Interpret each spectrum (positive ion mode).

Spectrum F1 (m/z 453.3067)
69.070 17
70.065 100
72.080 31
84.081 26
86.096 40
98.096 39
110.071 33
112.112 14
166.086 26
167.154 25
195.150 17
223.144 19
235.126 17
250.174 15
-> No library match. Tentative formulas, best first: C23H41N4O5+ (87% of fragment height). Top candidate: [M+H]+ of C23H40N4O5. Under C23H41N4O5+: main product ions: 223.144 C12H19N2O2+, 195.150 C11H19N2O+, 167.154 C10H19N2+, 166.086 C9H12NO2+, 112.112 C7H14N+, 110.071 C5H8N3+, 98.096 C6H12N+, 86.096 C5H12N+, 84.081 C5H10N+, 72.080 C4H10N+, 70.065 C4H8N+, 69.070 C5H9+. The spectrum may be mixed. RT 51 s. CE 50.

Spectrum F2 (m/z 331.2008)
70.065 100 C4H8N+
71.068 17
72.081 42 C4H10N+
73.084 13
84.081 11 C5H10N+
86.097 33 C5H12N+
87.100 9
105.070 29 C8H9+
106.086 9 C4H12NO2+
120.081 18 C8H10N+
137.089 8
160.933 8
188.144 21 C13H18N+
234.149 52 C14H20NO2+ (C5H7NO lost)
-> Composition C19H27N2O3+; not identified further. A better scan would help confirm this. (p = 0.92). RT 51 s. CE 50.

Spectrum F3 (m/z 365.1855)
70.065 100 C4H8N+
72.081 19 C4H10N+
128.079 22
137.059 26 C8H9O2+
138.055 24 C7H8NO2+
146.183 21
245.748 21
251.137 24
268.133 38 C17H18NO2+ (C5H7NO lost)
-> Best ion formula, uncertain: C22H25N2O3+. (p = 0.72). RT 51 s. CE 50.

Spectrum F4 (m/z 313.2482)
70.065 78 C4H8N+
72.081 35 C4H10N+
86.096 40 C5H12N+
112.077 20
120.081 100 C8H10N+
196.151 20
-> Composition C17H33N2O3+; not identified further. A better scan would help confirm this. (p = 0.91) The spectrum may be mixed. RT 51 s. CE 50.

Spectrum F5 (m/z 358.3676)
57.070 4
69.070 7 C5H9+
70.065 14 C4H8N+
72.081 3
84.044 3
86.096 100 C5H12N+
88.076 5 C4H10NO+
100.076 4
106.087 3
112.112 6 C7H14N+
199.144 3
199.180 8
340.357 3
358.368 30 C22H48NO2+ precursor
-> Composition C22H48NO2+; not identified further. A better scan would help confirm this. (p = 0.98) The spectrum may be mixed. RT 52 s. CE 50.

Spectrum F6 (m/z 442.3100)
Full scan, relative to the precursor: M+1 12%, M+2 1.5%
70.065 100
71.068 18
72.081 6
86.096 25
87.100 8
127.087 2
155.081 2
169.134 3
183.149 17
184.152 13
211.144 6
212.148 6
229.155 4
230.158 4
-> Likely formula C22H40N4O5 ([M+H]+, ion C22H41N4O5+). The selected precursor is its M+1 isotope peak. (p = 0.92). RT 52 s. CE 50.

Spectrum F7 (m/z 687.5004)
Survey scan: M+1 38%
86.096 100 C5H12N+
87.099 1
183.149 1
184.152 1
185.165 7 C10H21N2O+
199.180 23 C11H23N2O+
213.160 2
227.175 8 C12H23N2O2+
231.170 4
-> Best ion formula, uncertain: C34H67N6O8+. (p = 0.79). RT 52 s. CE 50.
Chance of each structure for C17H33N3O4 [2M+H]+: Leu-Leu-Val, CC(C)CC(N)C(=O)NC(CC(C)C)C(=O)NC(C(=O)O)C(C)C: 10% | Leu-Ile-Val, CCC(C)C(NC(=O)C(N)CC(C)C)C(=O)NC(C(=O)O)C(C)C: 3% | Ile-Leu-Val, CCC(C)C(N)C(=O)NC(CC(C)C)C(=O)NC(C(=O)O)C(C)C: 3% | none of these: 84%

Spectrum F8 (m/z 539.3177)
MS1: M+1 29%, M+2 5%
70.065 100 C4H8N+
72.081 3
86.096 7 C5H12N+
127.086 36 C6H11N2O+
155.081 22 C7H11N2O2+
169.134 3
181.098 2
183.149 5 C10H19N2O+
215.139 10 C10H19N2O3+
222.160 1
250.155 2
254.150 2
272.161 5 C12H22N3O4+
325.189 1
-> Tentatively CCC(C)C(NC(=O)C1CCCN1C(=O)CN)C(=O)NCC(=O)N1CCCC1C(=O)NC(C(=O)O)C(C)C or a related isomer (C25H42N6O7, [M+H]+). Class: Polypeptides. (p = 0.52). RT 52 s. CE 50.
Chance of each structure for C25H42N6O7 [M+H]+: CCC(C)C(NC(=O)C1CCCN1C(=O)CN)C(=O)NCC(=O)N1CCCC1C(=O)NC(C(=O)O)C(C)C: 18% | CC(C)CC(NC(=O)C1CCCN1C(=O)CN)C(=O)NCC(=O)N1CCCC1C(=O)NC(C(=O)O)C(C)C (in silico): 5% | none of these: 77%

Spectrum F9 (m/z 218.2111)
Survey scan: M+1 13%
57.070 18 C4H9+
58.065 1
62.060 1
70.065 25 C4H8N+
71.085 8 C5H11+
72.080 3 C4H10N+
86.959 1
88.076 29 C4H10NO+
102.091 5 C5H12NO+
106.086 14 C4H12NO2+
154.175 1
174.185 1 C10H24NO+ (C2H4O lost)
200.201 13 C12H26NO+ (H2O lost)
218.211 100 C12H28NO2+ precursor
-> [M+H]+ of C12H27NO2; best candidate, uncertain: 2-[2-hydroxyethyl(octyl)amino]ethanol, CCCCCCCCN(CCO)CCO. (p = 0.60). RT 52 s. CE 50.
Chance of each structure: 2-[2-hydroxyethyl(octyl)amino]ethanol, CCCCCCCCN(CCO)CCO as [M+H]+: 60% | Dodecanoic acid, CCCCCCCCCCCC(=O)O as [M+NH4]+: 7% | none of these: 33%

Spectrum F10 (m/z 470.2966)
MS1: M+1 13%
69.070 5 C5H9+
70.065 100 C4H8N+
72.081 36 C4H10N+
84.044 10 C4H6NO+
84.081 5 C5H10N+
86.096 48 C5H12N+
112.112 10 C7H14N+
127.087 9 C6H11N2O+
148.060 6 C5H10NO4+
155.082 6 C7H11N2O2+
183.149 23 C10H19N2O+
211.144 14 C11H19N2O2+
314.219 5 C14H28N5O3+
358.197 6 C16H28N3O6+
-> Best ion formula, uncertain: C22H40N5O6+. (p = 0.53). RT 53 s. CE 50.

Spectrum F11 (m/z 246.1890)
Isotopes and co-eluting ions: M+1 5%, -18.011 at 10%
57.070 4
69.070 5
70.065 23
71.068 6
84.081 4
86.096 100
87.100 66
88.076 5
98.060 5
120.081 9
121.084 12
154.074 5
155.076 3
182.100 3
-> Composition C12H25N2O3+; not identified further. The selected precursor is its M+1 isotope peak. (p = 0.97). RT 53 s. CE 50.

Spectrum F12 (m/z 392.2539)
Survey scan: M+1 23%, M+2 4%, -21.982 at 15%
70.065 6 C4H8N+
84.045 3
86.096 64 C5H12N+
96.081 3
103.054 6 C8H7+
120.081 100 C8H10N+
233.166 10
279.132 3
345.674 2
-> Tentatively Phe-Leu-Ile, CCC(C)C(NC(=O)C(CC(C)C)NC(=O)C(N)Cc1ccccc1)C(=O)O or a related isomer (C21H33N3O4, [M+H]+). Class: Polypeptides. (p = 0.52). RT 53 s. CE 50.

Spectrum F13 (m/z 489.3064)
56.049 5 C3H6N+
61.011 3
69.070 2
70.065 100 C4H8N+
86.096 25 C5H12N+
104.053 7
120.081 18 C8H10N+
183.149 15 C10H19N2O+
201.104 2
211.144 5 C11H19N2O2+
217.134 6 C13H17N2O+
245.129 2
261.144 2
358.199 2
-> Best ion formula, uncertain: C26H41N4O5+. (p = 0.89) The spectrum may be mixed. RT 54 s. CE 50.

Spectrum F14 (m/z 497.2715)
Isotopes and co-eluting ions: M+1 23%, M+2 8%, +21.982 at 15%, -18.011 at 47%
70.065 100 C4H8N+
72.081 7 C4H10N+
84.081 2
86.097 2
110.072 2
127.086 43 C6H11N2O+
155.081 26 C7H11N2O2+
169.133 5 C9H17N2O+
187.107 15 C8H15N2O3+
208.142 1
236.140 4
244.129 8 C10H18N3O4+
254.150 2
311.170 2
-> Tentatively CC(NC(=O)C1CCCN1C(=O)CNC(=O)C(NC(=O)C1CCCN1C(=O)CN)C(C)C)C(=O)O or a related isomer (C22H36N6O7, [M+H]+). (p = 0.53). RT 54 s. CE 50.
Chance of each structure for C22H36N6O7 [M+H]+: CC(NC(=O)C1CCCN1C(=O)CNC(=O)C(NC(=O)C1CCCN1C(=O)CN)C(C)C)C(=O)O: 41% | none of these: 59%

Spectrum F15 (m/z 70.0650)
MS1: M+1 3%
43.054 1 C3H7+ (HCN lost)
68.049 1
70.065 100 C4H8N+ precursor
-> Composition C4H8N+; not identified further. (p = 0.99). RT 55 s. CE 50.

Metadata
Organism: Escherichia coli
MS platform: Thermo Orbitrap Exploris 240
Sample metadata: time: 0 h; material: culture supernatant; dose: 4x MIC; strain: clinical isolate
Study: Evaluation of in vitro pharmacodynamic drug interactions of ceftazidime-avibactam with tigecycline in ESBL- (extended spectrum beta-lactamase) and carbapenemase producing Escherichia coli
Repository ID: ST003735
